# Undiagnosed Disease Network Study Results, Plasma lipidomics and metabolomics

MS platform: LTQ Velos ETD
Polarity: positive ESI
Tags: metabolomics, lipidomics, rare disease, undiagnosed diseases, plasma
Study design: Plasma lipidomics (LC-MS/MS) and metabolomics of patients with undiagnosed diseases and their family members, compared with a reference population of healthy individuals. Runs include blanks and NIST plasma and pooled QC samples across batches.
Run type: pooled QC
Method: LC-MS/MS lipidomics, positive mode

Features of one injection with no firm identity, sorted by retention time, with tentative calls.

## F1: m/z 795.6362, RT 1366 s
146.9820 / 0.15 C2H5NaO4P+
572.5765 / 0.03
590.5898 / 0.02
612.5695 / 1.00
613.5755 / 0.06
736.5624 / 0.36 C41H80NNaO6P+ (C3H9N lost)
737.5654 / 0.02
795.6362 / 0.02 C44H89N2NaO6P+ precursor
Result: Ion C44H89N2NaO6P+, likely [M+Na]+ of C44H89N2O6P; structure open. Likely class: Sphingolipids. Estimated probability 0.78.

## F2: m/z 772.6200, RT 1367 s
184.0513 / 1.00
504.3890 / 0.10
508.4125 / 0.02
631.6703 / 0.14
712.5959 / 0.14
713.6237 / 0.05 C43H86O5P+ (CHNO2 lost)
Result: Probably PC O-36:2, C44H86NO7P, as [M+H]+. Estimated probability 0.81.

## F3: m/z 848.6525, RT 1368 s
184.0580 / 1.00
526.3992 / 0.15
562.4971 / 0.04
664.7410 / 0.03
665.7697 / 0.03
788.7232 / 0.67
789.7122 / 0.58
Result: The ion is C50H91NO7P+. This scan alone may not settle the call.

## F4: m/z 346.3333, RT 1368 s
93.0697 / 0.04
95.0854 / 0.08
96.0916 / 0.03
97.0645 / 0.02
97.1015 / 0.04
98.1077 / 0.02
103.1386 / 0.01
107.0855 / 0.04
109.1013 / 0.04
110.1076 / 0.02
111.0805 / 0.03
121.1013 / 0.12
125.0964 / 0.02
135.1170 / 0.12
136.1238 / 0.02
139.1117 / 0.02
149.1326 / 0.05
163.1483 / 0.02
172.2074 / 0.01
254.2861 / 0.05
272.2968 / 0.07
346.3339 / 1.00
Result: Formula candidates: C20H44NO3+, score 0.19. Low-mass fragments fit 135.1170 C10H15+, 125.0964 C8H13O+, 121.1013 C9H13+, 111.0805 C7H11O+, 109.1013 C8H13+, 107.0855 C8H11+, 97.1015 C7H13+, 95.0854 C7H11+, 93.0697 C7H9+.

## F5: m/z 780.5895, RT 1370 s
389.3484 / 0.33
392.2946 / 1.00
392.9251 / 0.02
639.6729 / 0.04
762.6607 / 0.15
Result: Ion C45H83NO7P+, likely [M+H]+ of C45H82NO7P; structure open. Estimated probability 0.83.

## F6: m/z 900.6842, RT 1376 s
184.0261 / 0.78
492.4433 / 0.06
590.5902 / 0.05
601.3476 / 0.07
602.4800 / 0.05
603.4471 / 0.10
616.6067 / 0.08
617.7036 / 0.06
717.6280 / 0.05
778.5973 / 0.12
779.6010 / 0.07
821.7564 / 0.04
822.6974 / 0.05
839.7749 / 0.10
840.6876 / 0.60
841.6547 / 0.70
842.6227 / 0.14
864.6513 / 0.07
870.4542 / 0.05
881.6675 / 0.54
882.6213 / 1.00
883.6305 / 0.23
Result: Ion formula probably C54H95NO7P+. This scan alone may not settle the call.

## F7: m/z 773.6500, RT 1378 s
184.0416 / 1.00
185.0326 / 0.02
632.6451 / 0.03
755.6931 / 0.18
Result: Ion formula probably C44H90N2O6P+. This scan alone may not settle the call. Some main peaks are unassigned, so the spectrum may be mixed.

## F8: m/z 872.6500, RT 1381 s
146.9820 / 0.13 C2H5NaO4P+
667.6030 / 0.15
689.5842 / 0.42
813.5780 / 1.00 C47H83NaO7P+ (C3H9N lost)
872.6518 / 0.20 C50H92NNaO7P+ precursor
Result: Ion C50H92NNaO7P+, likely [M+Na]+ of C50H92NO7P; structure open. Estimated probability 0.97.

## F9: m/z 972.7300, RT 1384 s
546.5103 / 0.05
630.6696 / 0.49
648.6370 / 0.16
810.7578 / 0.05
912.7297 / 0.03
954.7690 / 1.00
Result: Ion formula probably C54H102NO13+. This scan alone may not settle the call.

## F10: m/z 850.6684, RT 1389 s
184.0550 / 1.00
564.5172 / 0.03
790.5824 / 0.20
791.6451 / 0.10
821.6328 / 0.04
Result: Ion formula probably C50H93NO7P+. This scan alone may not settle the call. Some main peaks are unassigned, so the spectrum may be mixed.

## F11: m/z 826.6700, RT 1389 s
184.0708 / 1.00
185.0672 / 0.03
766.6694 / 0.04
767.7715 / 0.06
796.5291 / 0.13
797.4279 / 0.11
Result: Ion formula probably C48H93NO7P+.

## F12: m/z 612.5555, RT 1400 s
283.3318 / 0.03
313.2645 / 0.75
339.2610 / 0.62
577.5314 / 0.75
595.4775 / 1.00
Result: The ion is C37H74NO5+. This scan alone may not settle the call. Some main peaks are unassigned, so the spectrum may be mixed.

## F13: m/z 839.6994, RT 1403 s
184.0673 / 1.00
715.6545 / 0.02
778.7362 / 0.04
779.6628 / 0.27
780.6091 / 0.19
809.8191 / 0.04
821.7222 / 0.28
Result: Ion formula probably C49H96N2O6P+. This scan alone may not settle the call.

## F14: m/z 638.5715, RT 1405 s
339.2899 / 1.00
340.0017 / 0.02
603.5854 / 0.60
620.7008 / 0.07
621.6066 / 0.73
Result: Ion C39H76NO5+, likely [M+NH4]+ of C39H72O5; structure open. Some main peaks are unassigned, so the spectrum may be mixed.

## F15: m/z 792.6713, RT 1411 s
252.2692 / 0.11 C17H34N+
264.2688 / 1.00 C18H34N+
282.2796 / 0.12 C18H36NO+
612.6092 / 0.03
614.6244 / 0.05 C42H80NO+
630.6197 / 0.03
Result: Probably HexCer 42:2;O2, C48H91NO8, as [M+H-H2O]+. Estimated probability 0.82.
